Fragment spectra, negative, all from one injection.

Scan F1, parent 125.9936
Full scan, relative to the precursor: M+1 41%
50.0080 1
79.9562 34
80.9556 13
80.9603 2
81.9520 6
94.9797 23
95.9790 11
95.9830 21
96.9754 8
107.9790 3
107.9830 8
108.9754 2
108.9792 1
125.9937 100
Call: Likely inorganic or metal-containing ion. Eluted at 7.0 min. CE 35.

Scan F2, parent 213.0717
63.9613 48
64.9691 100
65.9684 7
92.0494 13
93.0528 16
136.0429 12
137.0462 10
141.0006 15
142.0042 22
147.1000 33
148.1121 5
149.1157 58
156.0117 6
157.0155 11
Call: Unassigned. The spectrum may be mixed. Eluted at 7.0 min. CE 35.

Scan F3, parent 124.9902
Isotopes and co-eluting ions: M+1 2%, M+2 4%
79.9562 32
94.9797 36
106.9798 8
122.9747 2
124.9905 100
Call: Likely inorganic or metal-containing ion. Eluted at 7.1 min. CE 35.

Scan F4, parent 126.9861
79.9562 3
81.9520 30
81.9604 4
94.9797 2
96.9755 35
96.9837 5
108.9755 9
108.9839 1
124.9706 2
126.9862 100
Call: Likely inorganic or metal-containing ion. Eluted at 7.1 min. CE 35.

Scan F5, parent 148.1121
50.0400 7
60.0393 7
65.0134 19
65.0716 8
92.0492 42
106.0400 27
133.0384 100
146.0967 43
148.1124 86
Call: Precursor loses C4H8 to 92.0492. By mass alone: 92.0492 C6H6N-. Eluted at 7.1 min. CE 35.

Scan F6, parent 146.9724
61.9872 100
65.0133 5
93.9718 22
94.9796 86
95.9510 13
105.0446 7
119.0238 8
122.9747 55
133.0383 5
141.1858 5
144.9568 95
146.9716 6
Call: Likely inorganic or metal-containing ion. Eluted at 7.1 min. CE 35.

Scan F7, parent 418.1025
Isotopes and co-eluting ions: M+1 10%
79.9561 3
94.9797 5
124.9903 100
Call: Candidate ion formulas, none certain: C13H24NO12S-, score 0.33. Eluted at 7.2 min. CE 35.

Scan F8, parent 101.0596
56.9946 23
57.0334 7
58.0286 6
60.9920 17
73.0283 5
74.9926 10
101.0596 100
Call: By mass alone: 73.0283 C3H5O2-, 57.0334 C3H5O-. The spectrum may be mixed. Eluted at 7.2 min. CE 35.

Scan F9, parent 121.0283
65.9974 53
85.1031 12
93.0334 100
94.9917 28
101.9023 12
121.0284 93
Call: Precursor loses CO to 93.0334. By mass alone: 93.0334 C6H5O-. The spectrum may be mixed. Eluted at 7.3 min. CE 35.

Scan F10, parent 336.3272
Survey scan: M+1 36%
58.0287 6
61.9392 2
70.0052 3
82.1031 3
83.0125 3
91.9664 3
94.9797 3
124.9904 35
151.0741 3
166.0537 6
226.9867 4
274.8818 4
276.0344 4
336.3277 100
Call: By mass alone: 83.0125 C4H3O2-, 58.0287 C2H4NO-. Eluted at 7.3 min. CE 35.

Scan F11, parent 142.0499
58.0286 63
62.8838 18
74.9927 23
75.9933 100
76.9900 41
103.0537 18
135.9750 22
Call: By mass alone: 58.0286 C2H4NO-. Eluted at 7.4 min. CE 35.

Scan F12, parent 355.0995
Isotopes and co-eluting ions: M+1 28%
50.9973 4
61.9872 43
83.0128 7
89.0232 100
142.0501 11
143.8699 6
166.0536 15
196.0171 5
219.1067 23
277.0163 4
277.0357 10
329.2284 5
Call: By mass alone: 89.0232 C3H5O3-, 83.0128 C4H3O2-. Eluted at 7.5 min. CE 35.

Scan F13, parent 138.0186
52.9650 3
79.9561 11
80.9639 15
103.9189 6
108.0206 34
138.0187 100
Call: Likely inorganic or metal-containing ion. The spectrum may be mixed. Eluted at 7.6 min. CE 35.

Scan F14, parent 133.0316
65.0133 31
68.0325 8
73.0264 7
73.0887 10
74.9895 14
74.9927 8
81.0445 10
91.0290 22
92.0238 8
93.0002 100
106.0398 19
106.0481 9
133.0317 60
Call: No confident match or formula. The spectrum may be mixed. Eluted at 7.7 min. CE 35.

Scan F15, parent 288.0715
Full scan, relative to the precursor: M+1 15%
149.0335 8 C7H5N2O2- (C3H6N3NaO2 lost)
150.0413 9 C5H4N5O- (C5H7NaO3 lost)
154.0130 2
172.0234 100 C7H5N2NaO2-•
176.0572 18 C9H8N2O2-•
204.0138 2
204.0523 9
256.0452 5
288.0718 11 C10H11N5NaO4- precursor
Call: Likely 2'-Deoxyguanosine, N=c1nc(O)c2ncn(C3CC(O)C(CO)O3)c2[nH]1 (C10H13N5O4, [M+Na-2H]-). This ion alone may not settle the call. Eluted at 7.9 min. CE 35.

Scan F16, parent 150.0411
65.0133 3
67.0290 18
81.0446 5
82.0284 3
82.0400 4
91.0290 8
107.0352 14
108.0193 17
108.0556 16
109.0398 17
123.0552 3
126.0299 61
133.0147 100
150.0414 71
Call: Precursor loses HNCO to 107.0352. By mass alone: 109.0398 C5H5N2O-, 108.0193 C4H2N3O-, 107.0352 C4H3N4-, 91.0290 C5H3N2-, 81.0446 C4H5N2-, 67.0290 C3H3N2-. Eluted at 7.9 min. CE 35.

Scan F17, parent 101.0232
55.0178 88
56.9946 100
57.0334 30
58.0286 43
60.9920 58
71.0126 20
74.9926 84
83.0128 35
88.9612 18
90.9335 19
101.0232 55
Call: Ion formula C4H5O3-; adduct and structure open. The spectrum may be mixed. Eluted at 8.0 min. CE 35.

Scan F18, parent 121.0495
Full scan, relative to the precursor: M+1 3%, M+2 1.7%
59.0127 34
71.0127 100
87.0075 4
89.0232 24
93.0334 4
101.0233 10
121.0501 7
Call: Precursor loses CH4O to 89.0232. By mass alone: 89.0232 C3H5O3-, 59.0127 C2H3O2-. Eluted at 8.0 min. CE 35.

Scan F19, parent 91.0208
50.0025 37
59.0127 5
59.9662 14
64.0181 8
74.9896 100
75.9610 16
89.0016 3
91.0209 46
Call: No annotation. The spectrum may be mixed. Eluted at 8.1 min. CE 35.

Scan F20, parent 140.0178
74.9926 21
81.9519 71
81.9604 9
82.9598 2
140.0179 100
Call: Likely inorganic or metal-containing ion. Eluted at 8.1 min. CE 35.

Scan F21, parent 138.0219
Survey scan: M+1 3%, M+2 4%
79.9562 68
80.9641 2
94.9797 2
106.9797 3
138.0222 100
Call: Likely inorganic or metal-containing ion. Eluted at 8.2 min. CE 35.

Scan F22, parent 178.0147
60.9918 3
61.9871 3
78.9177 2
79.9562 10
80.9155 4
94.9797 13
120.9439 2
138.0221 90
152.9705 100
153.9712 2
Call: Likely inorganic or metal-containing ion. Eluted at 8.2 min. CE 35.

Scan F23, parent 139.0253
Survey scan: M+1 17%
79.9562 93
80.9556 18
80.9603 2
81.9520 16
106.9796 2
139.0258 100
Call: Likely inorganic or metal-containing ion. Eluted at 8.2 min. CE 35.

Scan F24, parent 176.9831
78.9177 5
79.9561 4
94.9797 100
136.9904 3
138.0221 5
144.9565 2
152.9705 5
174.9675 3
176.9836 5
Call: Likely inorganic or metal-containing ion. Eluted at 8.3 min. CE 35.

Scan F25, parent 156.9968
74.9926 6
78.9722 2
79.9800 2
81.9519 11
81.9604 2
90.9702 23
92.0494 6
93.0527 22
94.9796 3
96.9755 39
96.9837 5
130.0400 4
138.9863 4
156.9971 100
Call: Likely inorganic or metal-containing ion. The spectrum may be mixed. Eluted at 8.3 min. CE 35.

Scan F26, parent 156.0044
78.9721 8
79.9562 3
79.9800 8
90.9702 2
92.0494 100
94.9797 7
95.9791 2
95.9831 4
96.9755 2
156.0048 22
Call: Likely inorganic or metal-containing ion. The spectrum may be mixed. Eluted at 8.5 min. CE 35.

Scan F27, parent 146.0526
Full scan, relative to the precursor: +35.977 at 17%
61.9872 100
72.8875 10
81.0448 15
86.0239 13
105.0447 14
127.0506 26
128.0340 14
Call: No annotation. Eluted at 8.5 min. CE 35.

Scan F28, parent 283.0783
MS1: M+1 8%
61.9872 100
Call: Best ion formula, uncertain: C8H15N2O9-. Eluted at 8.6 min. CE 35.

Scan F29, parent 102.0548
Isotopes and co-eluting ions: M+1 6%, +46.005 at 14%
51.6942 3
53.3402 3
59.2957 3
60.6538 3
61.9872 5
62.2929 3
64.6868 3
72.7874 3
73.0283 72 C3H5O2- (CH3N lost)
97.6592 3
102.0549 100 C4H8NO2- precursor
Call: Likely formula C4H9NO2 ([M-H]-, ion C4H8NO2-). Eluted at 8.7 min. CE 35.
Candidates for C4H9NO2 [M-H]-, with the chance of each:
3-aminoisobutanoic acid, CC(CN)C(=O)O 14%
other 86%

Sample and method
Mass spectrometer: Q Exactive
Material: standard mix of compounds in water
Run type: standard
Method: HILIC negative mode DDA
This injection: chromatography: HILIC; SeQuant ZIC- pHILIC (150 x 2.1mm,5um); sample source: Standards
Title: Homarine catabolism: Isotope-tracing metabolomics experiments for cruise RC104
